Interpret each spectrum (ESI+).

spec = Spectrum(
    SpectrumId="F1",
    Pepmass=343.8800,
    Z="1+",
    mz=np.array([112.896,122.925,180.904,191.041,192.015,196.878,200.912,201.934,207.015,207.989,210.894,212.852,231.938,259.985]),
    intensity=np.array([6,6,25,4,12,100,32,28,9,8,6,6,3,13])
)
Reads as inorganic or metal-containing ion. Estimated probability 0.80. Observed at 0.2 min.

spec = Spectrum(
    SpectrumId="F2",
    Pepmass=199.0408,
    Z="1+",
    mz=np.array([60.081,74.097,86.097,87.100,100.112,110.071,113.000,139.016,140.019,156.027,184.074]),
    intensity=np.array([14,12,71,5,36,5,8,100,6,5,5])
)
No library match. No formula scored well. Fragments with one fitting formula: 60.081 C3H10N+. Observed at 0.3 min.

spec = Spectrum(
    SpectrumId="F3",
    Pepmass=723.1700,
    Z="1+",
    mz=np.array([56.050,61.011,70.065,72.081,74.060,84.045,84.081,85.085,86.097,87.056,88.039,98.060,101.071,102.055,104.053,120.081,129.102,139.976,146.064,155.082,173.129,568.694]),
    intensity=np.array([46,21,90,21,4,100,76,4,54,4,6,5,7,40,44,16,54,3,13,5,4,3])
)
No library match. No formula scored well. Fragments with one fitting formula: 129.102 C6H13N2O+, 120.081 C8H10N+, 102.055 C4H8NO2+, 101.071 C4H9N2O+, 98.060 C5H8NO+, 88.039 C3H6NO2+, 86.097 C5H12N+, 84.081 C5H10N+, 84.045 C4H6NO+, 72.081 C4H10N+, 70.065 C4H8N+, 56.050 C3H6N+. Observed at 4.1 min.

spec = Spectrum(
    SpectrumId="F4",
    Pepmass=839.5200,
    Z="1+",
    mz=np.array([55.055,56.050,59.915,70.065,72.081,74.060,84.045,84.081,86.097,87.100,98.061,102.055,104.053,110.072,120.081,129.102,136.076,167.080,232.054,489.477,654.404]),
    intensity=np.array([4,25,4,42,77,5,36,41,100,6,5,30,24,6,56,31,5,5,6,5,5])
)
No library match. No formula scored well. Fragments with one fitting formula: 129.102 C6H13N2O+, 120.081 C8H10N+, 110.072 C5H8N3+, 102.055 C4H8NO2+, 98.061 C5H8NO+, 86.097 C5H12N+, 84.081 C5H10N+, 84.045 C4H6NO+, 72.081 C4H10N+, 70.065 C4H8N+, 56.050 C3H6N+. Observed at 4.2 min.

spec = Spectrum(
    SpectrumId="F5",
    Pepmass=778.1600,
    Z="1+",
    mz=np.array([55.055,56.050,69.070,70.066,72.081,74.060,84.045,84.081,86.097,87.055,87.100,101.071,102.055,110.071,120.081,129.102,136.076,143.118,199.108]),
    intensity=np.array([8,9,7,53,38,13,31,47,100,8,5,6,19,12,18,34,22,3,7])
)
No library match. No formula scored well. Fragments with one fitting formula: 136.076 C8H10NO+, 129.102 C6H13N2O+, 120.081 C8H10N+, 110.071 C5H8N3+, 102.055 C4H8NO2+, 101.071 C4H9N2O+, 87.055 C3H7N2O+, 86.097 C5H12N+, 84.081 C5H10N+, 84.045 C4H6NO+, 74.060 C3H8NO+, 72.081 C4H10N+, 70.066 C4H8N+, 69.070 C5H9+, 56.050 C3H6N+, 55.055 C4H7+. Observed at 4.5 min.

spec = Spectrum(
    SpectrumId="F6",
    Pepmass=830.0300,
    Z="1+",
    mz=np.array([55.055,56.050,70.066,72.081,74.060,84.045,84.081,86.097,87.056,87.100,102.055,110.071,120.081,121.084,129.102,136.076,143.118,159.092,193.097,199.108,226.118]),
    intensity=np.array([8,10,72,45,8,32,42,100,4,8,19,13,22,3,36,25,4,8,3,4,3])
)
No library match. No formula scored well. Fragments with one fitting formula: 159.092 C10H11N2+, 136.076 C8H10NO+, 129.102 C6H13N2O+, 120.081 C8H10N+, 110.071 C5H8N3+, 102.055 C4H8NO2+, 86.097 C5H12N+, 84.081 C5H10N+, 84.045 C4H6NO+, 74.060 C3H8NO+, 72.081 C4H10N+, 70.066 C4H8N+, 56.050 C3H6N+, 55.055 C4H7+. Observed at 4.6 min.

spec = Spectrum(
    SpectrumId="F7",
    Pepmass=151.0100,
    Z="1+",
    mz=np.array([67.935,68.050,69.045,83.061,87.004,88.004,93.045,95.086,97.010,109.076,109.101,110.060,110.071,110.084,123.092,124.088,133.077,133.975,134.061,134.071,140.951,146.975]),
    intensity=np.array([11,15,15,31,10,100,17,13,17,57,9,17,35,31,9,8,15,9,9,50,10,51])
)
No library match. No formula scored well. Observed at 8.2 min.

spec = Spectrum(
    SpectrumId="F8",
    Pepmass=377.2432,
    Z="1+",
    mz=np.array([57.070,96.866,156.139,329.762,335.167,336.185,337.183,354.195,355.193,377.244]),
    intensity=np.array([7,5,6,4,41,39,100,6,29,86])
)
Best ion formula, uncertain: C21H33N2O4+. A better scan would help confirm this. Some main peaks are unassigned, so the spectrum may be mixed. Observed at 8.3 min.

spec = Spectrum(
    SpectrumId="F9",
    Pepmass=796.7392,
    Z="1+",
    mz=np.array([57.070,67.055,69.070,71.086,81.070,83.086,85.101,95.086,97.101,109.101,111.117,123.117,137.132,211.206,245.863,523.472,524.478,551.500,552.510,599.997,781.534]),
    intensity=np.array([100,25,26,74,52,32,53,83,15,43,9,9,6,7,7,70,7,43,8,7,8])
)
Best ion formula, uncertain: C49H98NO6+. Observed at 10.1 min.
Assigned peaks: 57.070 C4H9+; 67.055 C5H7+; 69.070 C5H9+; 71.086 C5H11+; 81.070 C6H9+; 83.086 C6H11+; 85.101 C6H13+; 95.086 C7H11+; 97.101 C7H13+; 109.101 C8H13+; 111.117 C8H15+; 123.117 C9H15+; 137.132 C10H17+; 211.206 C14H27O+; 523.472 C33H63O4+

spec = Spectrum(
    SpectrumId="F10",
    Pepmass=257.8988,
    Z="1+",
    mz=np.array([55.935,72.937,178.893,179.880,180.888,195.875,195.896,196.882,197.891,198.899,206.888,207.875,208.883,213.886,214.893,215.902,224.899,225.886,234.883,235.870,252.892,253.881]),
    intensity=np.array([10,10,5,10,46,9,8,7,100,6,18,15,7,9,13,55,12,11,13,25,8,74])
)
Reads as inorganic or metal-containing ion. Estimated probability 0.80. Observed at 12.1 min.

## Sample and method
Source: Mus musculus
MS platform: Q Exactive
Preparation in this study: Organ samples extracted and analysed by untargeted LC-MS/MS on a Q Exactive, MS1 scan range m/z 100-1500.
Material: brain
Sex: female
Title: ABX 3D Mouse Plates 22-28
